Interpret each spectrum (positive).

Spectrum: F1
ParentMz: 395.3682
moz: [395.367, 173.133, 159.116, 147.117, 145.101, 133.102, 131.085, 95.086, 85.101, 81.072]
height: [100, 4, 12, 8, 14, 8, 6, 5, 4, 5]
label: ["precursor", null, "C12H15+", "C11H15+", "C11H13+", null, "C10H11+", "C7H11+", "C6H13+", null]
ID: Ion formula probably C29H47+. Class: Steroids and steroid derivatives. Estimated probability 0.88. RT 6.9 min.
Ranked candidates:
  19% Ikshusterol, CCC(CCC(C)C1CCC2C3C(O)C=C4CC(O)CCC4(C)C3CCC12C)C(C)C as [M+H-2H2O]+
  4% Stigmast-4-ene-3,6-diol, CCC(CCC(C)C1CCC2C3CC(O)C4=CC(O)CCC4(C)C3CCC12C)C(C)C as [M+H-2H2O]+
  4% CCC(CCC(C)C1CCC2C3C=CC4=CC=CCC4(C)C3CCC12C)C(C)C as [M+H]+
  73% not listed

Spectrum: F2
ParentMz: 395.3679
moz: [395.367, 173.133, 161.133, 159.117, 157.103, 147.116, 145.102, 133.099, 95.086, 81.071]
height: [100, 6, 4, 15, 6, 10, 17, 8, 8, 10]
label: ["precursor", "C13H17+", "C12H17+", "C12H15+", null, "C11H15+", "C11H13+", null, "C7H11+", "C6H9+"]
ID: Ion formula probably C29H47+. Class: Steroids and steroid derivatives. Estimated probability 0.88. RT 6.9 min.
Ranked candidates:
  19% Ikshusterol, CCC(CCC(C)C1CCC2C3C(O)C=C4CC(O)CCC4(C)C3CCC12C)C(C)C as [M+H-2H2O]+
  4% Stigmast-4-ene-3,6-diol, CCC(CCC(C)C1CCC2C3CC(O)C4=CC(O)CCC4(C)C3CCC12C)C(C)C as [M+H-2H2O]+
  4% CCC(CCC(C)C1CCC2C3C=CC4=CC=CCC4(C)C3CCC12C)C(C)C as [M+H]+
  73% not listed

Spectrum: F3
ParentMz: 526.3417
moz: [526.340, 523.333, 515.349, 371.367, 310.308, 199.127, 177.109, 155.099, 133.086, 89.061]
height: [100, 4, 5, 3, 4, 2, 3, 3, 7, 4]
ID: Low-mass fragments fit 133.086 C6H13O3+. RT 6.9 min.

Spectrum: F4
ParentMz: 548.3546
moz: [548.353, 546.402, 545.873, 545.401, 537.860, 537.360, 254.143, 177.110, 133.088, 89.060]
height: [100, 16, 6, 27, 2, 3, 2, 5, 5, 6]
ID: Low-mass fragments fit 89.060 C4H9O2+. RT 6.9 min.

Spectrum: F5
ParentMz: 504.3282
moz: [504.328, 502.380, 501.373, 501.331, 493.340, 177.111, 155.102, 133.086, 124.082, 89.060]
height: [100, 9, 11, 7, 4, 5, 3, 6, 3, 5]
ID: Low-mass fragments fit 133.086 C6H13O3+, 89.060 C4H9O2+. RT 6.9 min.

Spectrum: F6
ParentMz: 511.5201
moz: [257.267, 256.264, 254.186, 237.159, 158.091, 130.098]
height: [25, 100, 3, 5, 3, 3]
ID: The ion at 256.264 would be the monomer if this is a proton-bound dimer. Ranked ion formulas (unconfirmed): C32H67N2O2+ (53% of fragment height). If right, neutral C32H66N2O2, [M+H]+. RT 6.9 min.

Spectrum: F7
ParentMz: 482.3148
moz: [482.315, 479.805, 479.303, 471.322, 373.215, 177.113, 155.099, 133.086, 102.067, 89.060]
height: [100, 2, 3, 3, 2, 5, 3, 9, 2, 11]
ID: Low-mass fragments fit 133.086 C6H13O3+, 89.060 C4H9O2+. RT 6.9 min.

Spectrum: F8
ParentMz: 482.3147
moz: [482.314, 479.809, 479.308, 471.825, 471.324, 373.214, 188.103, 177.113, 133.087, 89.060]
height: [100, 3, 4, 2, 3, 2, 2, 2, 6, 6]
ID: Low-mass fragments fit 89.060 C4H9O2+. RT 6.9 min.

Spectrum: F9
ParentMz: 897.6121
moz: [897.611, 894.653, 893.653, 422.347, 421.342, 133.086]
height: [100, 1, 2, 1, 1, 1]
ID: Ion formula probably C44H90NaO16+. This ion alone may not settle the call. RT 6.9 min.

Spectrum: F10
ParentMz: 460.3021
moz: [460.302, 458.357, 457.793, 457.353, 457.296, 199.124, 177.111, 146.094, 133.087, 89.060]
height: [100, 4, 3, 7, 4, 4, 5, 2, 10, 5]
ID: Low-mass fragments fit 89.060 C4H9O2+. RT 6.9 min.

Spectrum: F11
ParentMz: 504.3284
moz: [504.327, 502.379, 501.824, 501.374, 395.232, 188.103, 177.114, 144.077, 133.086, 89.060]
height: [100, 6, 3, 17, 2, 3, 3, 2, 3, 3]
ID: Low-mass fragments fit 133.086 C6H13O3+, 89.060 C4H9O2+. RT 6.9 min.

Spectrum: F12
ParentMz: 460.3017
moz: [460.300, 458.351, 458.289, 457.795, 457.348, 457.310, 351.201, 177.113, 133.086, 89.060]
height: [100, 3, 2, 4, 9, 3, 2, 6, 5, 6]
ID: Low-mass fragments fit 133.086 C6H13O3+, 89.060 C4H9O2+. RT 6.9 min.

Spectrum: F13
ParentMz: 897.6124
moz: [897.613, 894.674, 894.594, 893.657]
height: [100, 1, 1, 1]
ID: Ion formula probably C44H90NaO16+. This ion alone may not settle the call. RT 7.0 min.

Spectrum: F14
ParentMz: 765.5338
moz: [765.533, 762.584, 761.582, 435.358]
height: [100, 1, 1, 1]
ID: Ion formula probably C38H78NaO13+. This ion alone may not settle the call. RT 7.0 min.

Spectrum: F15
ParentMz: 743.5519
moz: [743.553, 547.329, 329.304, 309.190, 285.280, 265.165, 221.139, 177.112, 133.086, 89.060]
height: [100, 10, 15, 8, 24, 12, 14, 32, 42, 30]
label: ["precursor", "C24H51O13+", "C20H41O3+", "C14H29O7+", null, "C12H25O6+", "C10H21O5+", "C8H17O4+", "C6H13O3+", "C4H9O2+"]
ID: Likely formula C38H78O13 ([M+H]+, ion C38H79O13+). Class: Organooxygen compounds. Estimated probability 0.80. RT 7.0 min.
Ranked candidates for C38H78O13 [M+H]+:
  46% CCCCCCCCCCCCCCOCCOCCOCCOCCOCCOCCOCCOCCOCCOCCOCCOCCO
  54% not listed

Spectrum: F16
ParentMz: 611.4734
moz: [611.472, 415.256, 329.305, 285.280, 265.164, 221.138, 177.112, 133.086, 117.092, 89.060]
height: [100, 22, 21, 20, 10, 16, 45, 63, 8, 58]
label: ["precursor", null, "C20H41O3+", null, "C12H25O6+", "C10H21O5+", "C8H17O4+", "C6H13O3+", "C6H13O2+", "C4H9O2+"]
ID: [M+H]+ of C32H66O10; probably CCCCCCCCCCCCCCOCCOCCOCCOCCOCCOCCOCCOCCOCCO or a near isomer. Class: Organooxygen compounds. Estimated probability 0.72. RT 7.0 min.
Ranked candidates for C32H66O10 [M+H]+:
  72% CCCCCCCCCCCCCCOCCOCCOCCOCCOCCOCCOCCOCCOCCO
  28% not listed

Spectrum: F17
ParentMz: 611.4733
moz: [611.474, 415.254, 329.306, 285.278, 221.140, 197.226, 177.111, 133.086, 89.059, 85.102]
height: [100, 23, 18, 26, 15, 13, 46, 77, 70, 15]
label: ["precursor", "C18H39O10+", "C20H41O3+", "C18H37O2+", null, "C14H29+", "C8H17O4+", "C6H13O3+", "C4H9O2+", "C6H13+"]
ID: [M+H]+ of C32H66O10; probably CCCCCCCCCCCCCCOCCOCCOCCOCCOCCOCCOCCOCCOCCO or a near isomer. Class: Organooxygen compounds. Estimated probability 0.72. RT 7.1 min.
Ranked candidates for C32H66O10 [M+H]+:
  72% CCCCCCCCCCCCCCOCCOCCOCCOCCOCCOCCOCCOCCOCCO
  28% not listed

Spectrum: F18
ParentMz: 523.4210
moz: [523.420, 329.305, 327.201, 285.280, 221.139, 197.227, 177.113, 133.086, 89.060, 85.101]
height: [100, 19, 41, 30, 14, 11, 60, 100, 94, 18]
label: ["precursor", "C20H41O3+", "C14H31O8+", null, null, "C14H29+", null, null, null, "C6H13+"]
ID: Likely formula C28H58O8 ([M+H]+, ion C28H59O8+). A better scan would help confirm this. Estimated probability 0.78. RT 7.1 min.
Ranked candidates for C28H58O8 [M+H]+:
  35% CCCCCCCCCCCCCCOCCOCCOCCOCCOCCOCCOCCO
  3% CCCCCCCCOCCOCCOCCOCCOCCOCCOCCOCCCCCC
  62% not listed

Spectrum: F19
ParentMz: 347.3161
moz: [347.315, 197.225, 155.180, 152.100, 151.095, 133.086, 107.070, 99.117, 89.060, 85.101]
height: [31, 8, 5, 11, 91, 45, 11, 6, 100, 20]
label: [null, null, "C11H23+", null, null, null, "C4H11O3+", "C7H15+", null, "C6H13+"]
ID: [M+H]+ of C20H42O4; probably 2-[2-(2-tetradecoxyethoxy)ethoxy]ethanol, CCCCCCCCCCCCCCOCCOCCOCCO or a near isomer. Class: Organooxygen compounds. Estimated probability 0.72. RT 7.2 min.
Ranked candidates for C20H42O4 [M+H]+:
  72% 2-[2-(2-tetradecoxyethoxy)ethoxy]ethanol, CCCCCCCCCCCCCCOCCOCCOCCO
  28% not listed

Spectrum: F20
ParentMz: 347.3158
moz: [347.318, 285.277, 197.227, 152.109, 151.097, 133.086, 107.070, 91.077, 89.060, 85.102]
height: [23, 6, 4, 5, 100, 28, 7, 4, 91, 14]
label: ["precursor", "C18H37O2+ (C2H6O2 lost)", null, null, "C6H15O4+", null, "C4H11O3+", null, null, "C6H13+"]
ID: [M+H]+ of C20H42O4; probably 2-[2-(2-tetradecoxyethoxy)ethoxy]ethanol, CCCCCCCCCCCCCCOCCOCCOCCO or a near isomer. Class: Organooxygen compounds. Estimated probability 0.72. RT 7.2 min.
Ranked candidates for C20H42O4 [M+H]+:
  72% 2-[2-(2-tetradecoxyethoxy)ethoxy]ethanol, CCCCCCCCCCCCCCOCCOCCOCCO
  28% not listed

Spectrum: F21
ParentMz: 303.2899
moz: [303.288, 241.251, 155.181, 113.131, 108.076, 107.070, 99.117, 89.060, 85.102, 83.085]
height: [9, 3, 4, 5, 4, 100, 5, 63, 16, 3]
label: ["precursor", null, null, null, null, "C4H11O3+", "C7H15+", null, null, null]
ID: Ion formula probably C18H39O3+. A better scan would help confirm this. Estimated probability 0.77. RT 7.2 min.
Ranked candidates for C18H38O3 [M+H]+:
  10% 2-(2-tetradecoxyethoxy)ethanol, CCCCCCCCCCCCCCOCCOCCO
  6% 2-methoxy-3-tetradecoxypropan-1-ol, CCCCCCCCCCCCCCOCC(CO)OC
  5% 2-(2-tetradecan-4-yloxyethoxy)ethanol, CCCCCCCCCCC(CCC)OCCOCCO
  3% 2-(2-tetradecan-7-yloxyethoxy)ethanol, CCCCCCCC(CCCCCC)OCCOCCO
  3% 2-[2-(8-ethyldodecan-6-yloxy)ethoxy]ethanol, CCCCCC(CC(CC)CCCC)OCCOCCO
  73% not listed

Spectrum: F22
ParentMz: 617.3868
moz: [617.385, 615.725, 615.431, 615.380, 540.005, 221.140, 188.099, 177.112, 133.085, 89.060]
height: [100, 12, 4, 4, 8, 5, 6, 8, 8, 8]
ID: Low-mass fragments fit 89.060 C4H9O2+. RT 7.2 min.

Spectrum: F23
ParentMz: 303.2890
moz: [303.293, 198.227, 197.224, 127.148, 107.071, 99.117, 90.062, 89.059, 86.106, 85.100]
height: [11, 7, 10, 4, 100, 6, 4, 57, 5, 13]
label: [null, null, null, "C9H19+", "C4H11O3+", "C7H15+", null, null, null, "C6H13+"]
ID: Tentatively 2-(2-tetradecoxyethoxy)ethanol, CCCCCCCCCCCCCCOCCOCCO or a related isomer (C18H38O3, [M+H]+). Estimated probability 0.51. RT 7.2 min.
Ranked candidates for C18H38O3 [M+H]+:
  51% 2-(2-tetradecoxyethoxy)ethanol, CCCCCCCCCCCCCCOCCOCCO
  49% not listed

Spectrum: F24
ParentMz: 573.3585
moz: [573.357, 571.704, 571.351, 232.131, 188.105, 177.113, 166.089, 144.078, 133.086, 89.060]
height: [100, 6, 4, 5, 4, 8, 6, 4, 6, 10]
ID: Low-mass fragments fit 133.086 C6H13O3+, 89.060 C4H9O2+. RT 7.2 min.

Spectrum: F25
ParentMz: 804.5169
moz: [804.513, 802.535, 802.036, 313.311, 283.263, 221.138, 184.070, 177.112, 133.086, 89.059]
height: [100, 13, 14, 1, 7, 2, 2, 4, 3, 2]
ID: Low-mass fragments fit 133.086 C6H13O3+, 89.059 C4H9O2+. RT 7.3 min.

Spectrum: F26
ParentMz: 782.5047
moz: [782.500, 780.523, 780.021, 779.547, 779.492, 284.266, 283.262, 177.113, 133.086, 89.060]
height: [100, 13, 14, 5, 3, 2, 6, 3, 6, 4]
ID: Low-mass fragments fit 133.086 C6H13O3+, 89.060 C4H9O2+. RT 7.3 min.

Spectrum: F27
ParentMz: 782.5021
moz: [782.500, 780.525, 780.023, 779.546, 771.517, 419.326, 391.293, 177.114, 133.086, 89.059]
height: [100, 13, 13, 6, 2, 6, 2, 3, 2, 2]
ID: Low-mass fragments fit 133.086 C6H13O3+, 89.059 C4H9O2+. RT 7.3 min.

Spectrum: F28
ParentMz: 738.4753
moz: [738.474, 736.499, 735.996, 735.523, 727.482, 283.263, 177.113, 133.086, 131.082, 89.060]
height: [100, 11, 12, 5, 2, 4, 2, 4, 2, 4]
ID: Low-mass fragments fit 133.086 C6H13O3+, 131.082 C5H11N2O2+, 89.060 C4H9O2+. RT 7.3 min.

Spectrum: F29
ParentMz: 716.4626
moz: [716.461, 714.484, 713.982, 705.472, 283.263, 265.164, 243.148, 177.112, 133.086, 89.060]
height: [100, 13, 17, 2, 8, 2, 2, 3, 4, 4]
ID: Ion formula probably C34H70NO12S+. A better scan would help confirm this. RT 7.3 min.

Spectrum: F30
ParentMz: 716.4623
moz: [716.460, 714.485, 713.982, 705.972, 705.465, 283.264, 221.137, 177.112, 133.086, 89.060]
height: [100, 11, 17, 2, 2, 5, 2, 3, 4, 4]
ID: Ion formula probably C34H70NO12S+. A better scan would help confirm this. RT 7.3 min.

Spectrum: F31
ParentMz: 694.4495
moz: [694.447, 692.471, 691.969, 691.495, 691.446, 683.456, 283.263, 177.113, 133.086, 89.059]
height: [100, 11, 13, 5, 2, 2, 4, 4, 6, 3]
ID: Low-mass fragments fit 133.086 C6H13O3+, 89.059 C4H9O2+. RT 7.4 min.

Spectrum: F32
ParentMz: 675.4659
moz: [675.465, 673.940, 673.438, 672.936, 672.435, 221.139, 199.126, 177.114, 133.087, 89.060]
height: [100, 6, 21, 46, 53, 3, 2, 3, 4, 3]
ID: Ion formula probably C34H68NaO11+. RT 7.4 min.

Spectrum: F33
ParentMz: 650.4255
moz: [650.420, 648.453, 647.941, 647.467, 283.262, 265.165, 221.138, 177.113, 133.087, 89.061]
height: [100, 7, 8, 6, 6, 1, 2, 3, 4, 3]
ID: No annotation. RT 7.4 min.

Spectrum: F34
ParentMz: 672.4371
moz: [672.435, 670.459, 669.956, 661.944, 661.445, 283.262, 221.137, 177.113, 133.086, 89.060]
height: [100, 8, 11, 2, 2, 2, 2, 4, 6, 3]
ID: Low-mass fragments fit 133.086 C6H13O3+, 89.060 C4H9O2+. RT 7.4 min.
